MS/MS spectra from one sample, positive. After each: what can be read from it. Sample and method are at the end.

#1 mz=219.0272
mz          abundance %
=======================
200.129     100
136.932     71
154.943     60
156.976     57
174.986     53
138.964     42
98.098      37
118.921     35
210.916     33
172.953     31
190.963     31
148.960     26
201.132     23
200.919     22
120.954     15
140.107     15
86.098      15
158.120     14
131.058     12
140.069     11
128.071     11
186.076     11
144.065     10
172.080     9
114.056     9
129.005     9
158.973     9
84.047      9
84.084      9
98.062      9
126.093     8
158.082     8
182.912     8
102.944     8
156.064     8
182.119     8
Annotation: Likely inorganic or metal-containing ion. This scan alone may not settle the call. Eluted at 0.2 min.

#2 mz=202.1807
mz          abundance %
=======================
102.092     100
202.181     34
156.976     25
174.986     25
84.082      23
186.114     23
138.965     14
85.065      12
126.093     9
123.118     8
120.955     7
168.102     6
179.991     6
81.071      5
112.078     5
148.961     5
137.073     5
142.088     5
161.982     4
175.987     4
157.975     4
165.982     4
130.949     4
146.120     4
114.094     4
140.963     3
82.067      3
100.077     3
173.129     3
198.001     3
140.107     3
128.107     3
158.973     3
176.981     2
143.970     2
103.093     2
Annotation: Tentatively 4-Hydroxy-1-(2-hydroxyethyl)-2,2,6,6-tetramethylpiperidine, CC1(C)CC(O)CC(C)(C)N1CCO (C11H23NO2, [M+H]+). Eluted at 0.2 min.
Ranked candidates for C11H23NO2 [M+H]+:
- 4-Hydroxy-1-(2-hydroxyethyl)-2,2,6,6-tetramethylpiperidine, CC1(C)CC(O)CC(C)(C)N1CCO, p=51%
- 1-(2-hydroxyethyl)-2,2,5,5-tetramethylpiperidin-4-ol, CC1(C)CN(CCO)C(C)(C)CC1O, p=3%
- other, p=46%
Peak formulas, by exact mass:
- 202.181: precursor
- 123.118: C9H15+
- 102.092: C5H12NO+
- 85.065: C5H9O+
- 84.082: C5H10N+
- 81.071: C6H9+

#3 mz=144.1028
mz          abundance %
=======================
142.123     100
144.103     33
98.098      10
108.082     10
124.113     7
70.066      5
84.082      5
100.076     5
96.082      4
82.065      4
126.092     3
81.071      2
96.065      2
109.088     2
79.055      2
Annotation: Composition C7H14NO2+; not identified further. Some main peaks are unassigned, so the spectrum may be mixed. Eluted at 0.2 min.

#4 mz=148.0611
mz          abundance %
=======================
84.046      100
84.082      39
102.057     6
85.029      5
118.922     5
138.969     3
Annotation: Ion formula probably C5H10NO4+. This scan alone may not settle the call. Some main peaks are unassigned, so the spectrum may be mixed. Eluted at 0.3 min.

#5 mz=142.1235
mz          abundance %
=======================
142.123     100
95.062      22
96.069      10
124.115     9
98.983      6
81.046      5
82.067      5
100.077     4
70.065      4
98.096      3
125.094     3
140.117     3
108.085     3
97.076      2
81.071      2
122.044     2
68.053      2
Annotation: Composition C8H16NO+; not identified further. This scan alone may not settle the call. Eluted at 0.3 min.

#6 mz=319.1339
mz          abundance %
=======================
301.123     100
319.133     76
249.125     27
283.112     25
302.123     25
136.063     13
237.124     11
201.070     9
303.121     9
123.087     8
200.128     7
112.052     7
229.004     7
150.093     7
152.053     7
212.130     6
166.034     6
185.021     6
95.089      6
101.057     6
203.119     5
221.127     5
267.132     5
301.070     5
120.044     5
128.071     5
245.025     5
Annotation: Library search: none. No formula scored well. Precursor loses 2 H2O to 283.112. Small ions: 150.093 C9H12NO+. Eluted at 0.5 min.

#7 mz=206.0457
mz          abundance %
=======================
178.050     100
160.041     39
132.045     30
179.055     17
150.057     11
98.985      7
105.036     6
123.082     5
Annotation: Tentatively xanthurenic acid, O=C(O)c1cc(O)c2cccc(O)c2n1 (C10H7NO4, [M+H]+). Class: Quinolines and derivatives. Eluted at 0.9 min.
Ranked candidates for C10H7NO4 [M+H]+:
- xanthurenic acid, O=C(O)c1cc(O)c2cccc(O)c2n1, p=66%
- 6-hydroxykynurenic acid, O=C(O)c1cc(=O)c2cc(O)ccc2[nH]1, p=4%
- other, p=30%
Peak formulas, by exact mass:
- 178.050: C9H8NO3+
- 160.041: C9H6NO2+
- 150.057: C8H8NO2+
- 132.045: C8H6NO+

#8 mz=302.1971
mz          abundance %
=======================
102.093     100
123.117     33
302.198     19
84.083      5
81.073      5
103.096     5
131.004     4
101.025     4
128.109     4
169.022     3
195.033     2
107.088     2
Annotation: Tentatively CC1(C)CC(OC(=O)CCC(=O)O)CC(C)(C)N1CCO (C15H27NO5, [M+H]+). Eluted at 1.1 min.
Ranked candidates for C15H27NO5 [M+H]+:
- CC1(C)CC(OC(=O)CCC(=O)O)CC(C)(C)N1CCO, p=65%
- CC1(C)CC(O)CC(C)(C)N1CCOC(=O)CCC(=O)O, p=5%
- CCON1C(C)(C)CC(OC(=O)CCC(=O)O)CC1(C)C, p=4%
- CC(O)N1C(C)(C)CC(OC(=O)CCC(=O)O)CC1(C)C, p=3%
- other, p=23%
Peak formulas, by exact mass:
- 302.198: precursor
- 123.117: C9H15+
- 102.093: C5H12NO+

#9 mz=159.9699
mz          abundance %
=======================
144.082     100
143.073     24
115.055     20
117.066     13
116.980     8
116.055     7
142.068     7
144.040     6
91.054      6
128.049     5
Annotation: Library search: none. No formula scored well. Eluted at 1.5 min.

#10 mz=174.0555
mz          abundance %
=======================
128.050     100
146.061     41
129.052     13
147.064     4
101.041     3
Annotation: Tentatively 2-quinolinecarboxylic acid, O=C(O)c1ccc2ccccc2n1 (C10H7NO2, [M+H]+). Eluted at 1.5 min.
Ranked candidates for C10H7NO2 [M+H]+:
- 2-quinolinecarboxylic acid, O=C(O)c1ccc2ccccc2n1, p=64%
- other, p=36%
Peak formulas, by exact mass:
- 146.061: C9H8NO+
- 128.050: C9H6N+

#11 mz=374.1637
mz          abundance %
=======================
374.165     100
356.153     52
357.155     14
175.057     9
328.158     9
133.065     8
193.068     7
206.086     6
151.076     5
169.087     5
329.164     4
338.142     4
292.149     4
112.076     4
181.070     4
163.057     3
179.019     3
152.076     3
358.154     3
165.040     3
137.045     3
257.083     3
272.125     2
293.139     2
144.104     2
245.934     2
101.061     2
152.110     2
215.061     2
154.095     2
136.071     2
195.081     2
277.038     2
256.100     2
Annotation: Likely formula C17H27NO6S ([M+H]+, ion C17H28NO6S+). Eluted at 2.4 min.
Peak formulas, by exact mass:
- 374.165: precursor
- 356.153: C17H26NO5S+
- 338.142: C17H24NO4S+
- 328.158: C16H26NO4S+
- 293.139: C16H21O5+
- 206.086: C8H16NO3S+
- 193.068: C11H13OS+
- 181.070: C10H13OS+
- 169.087: C9H13O3+
- 165.040: C5H9O6+
- 152.076: C5H14NO2S+
- 151.076: C9H11O2+
- 144.104: C7H14NO2+
- 137.045: C4H9O5+
- 133.065: C9H9O+
- 112.076: C6H10NO+
- 101.061: C5H9O2+

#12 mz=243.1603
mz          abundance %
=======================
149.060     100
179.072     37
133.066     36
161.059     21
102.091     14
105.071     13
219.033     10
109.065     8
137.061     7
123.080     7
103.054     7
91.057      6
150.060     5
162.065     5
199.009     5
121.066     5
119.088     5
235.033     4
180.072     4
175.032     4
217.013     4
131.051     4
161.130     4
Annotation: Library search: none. No formula scored well. Eluted at 2.5 min.

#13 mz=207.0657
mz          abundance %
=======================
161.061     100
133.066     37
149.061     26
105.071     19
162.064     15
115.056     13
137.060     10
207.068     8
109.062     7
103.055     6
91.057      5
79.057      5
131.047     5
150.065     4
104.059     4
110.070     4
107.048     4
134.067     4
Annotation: Likely formula C11H10O4 ([M+H]+, ion C11H11O4+). Eluted at 2.5 min.
Peak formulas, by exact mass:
- 207.068: precursor
- 161.061: C10H9O2+
- 149.061: C9H9O2+
- 137.060: C8H9O2+
- 133.066: C9H9O+
- 105.071: C8H9+
- 103.055: C8H7+

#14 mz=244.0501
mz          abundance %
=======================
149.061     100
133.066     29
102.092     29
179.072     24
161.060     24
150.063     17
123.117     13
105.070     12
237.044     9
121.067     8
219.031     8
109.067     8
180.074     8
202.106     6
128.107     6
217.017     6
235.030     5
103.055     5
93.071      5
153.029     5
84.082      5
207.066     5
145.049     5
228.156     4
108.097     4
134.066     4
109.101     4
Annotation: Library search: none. No formula scored well. Small ions: 93.071 C7H9+. Eluted at 2.6 min.

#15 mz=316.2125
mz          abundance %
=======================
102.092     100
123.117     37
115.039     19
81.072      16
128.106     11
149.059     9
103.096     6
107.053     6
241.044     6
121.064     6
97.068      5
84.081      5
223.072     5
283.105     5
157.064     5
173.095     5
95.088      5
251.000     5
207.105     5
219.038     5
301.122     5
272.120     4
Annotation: Likely formula C16H29NO5 ([M+H]+, ion C16H30NO5+). This scan alone may not settle the call. Eluted at 2.6 min.
Ranked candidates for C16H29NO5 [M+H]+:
- COC(=O)CCC(=O)OCCN1C(C)(C)CC(O)CC1(C)C, p=17%
- COC(=O)CCC(=O)OC1CC(C)(C)N(CCO)C(C)(C)C1 (in silico), p=4%
- other, p=79%
Peak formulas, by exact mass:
- 123.117: C9H15+
- 115.039: C5H7O3+
- 102.092: C5H12NO+
- 84.081: C5H10N+

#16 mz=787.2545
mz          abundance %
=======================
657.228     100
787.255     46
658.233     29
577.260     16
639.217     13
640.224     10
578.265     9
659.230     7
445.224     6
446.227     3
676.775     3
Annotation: Ion formula probably C31H44N6O16P+. Eluted at 2.7 min.

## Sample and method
Species: Ceratotherium simum simum
Acquired on: maXis
Study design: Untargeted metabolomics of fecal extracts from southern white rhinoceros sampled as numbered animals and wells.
This injection: method: C18 RP-UHPLC, positive mode, Bruker maXis Impact; material: feces; extract: methanol
Title: SD Zoo - TheWilds - Maxis
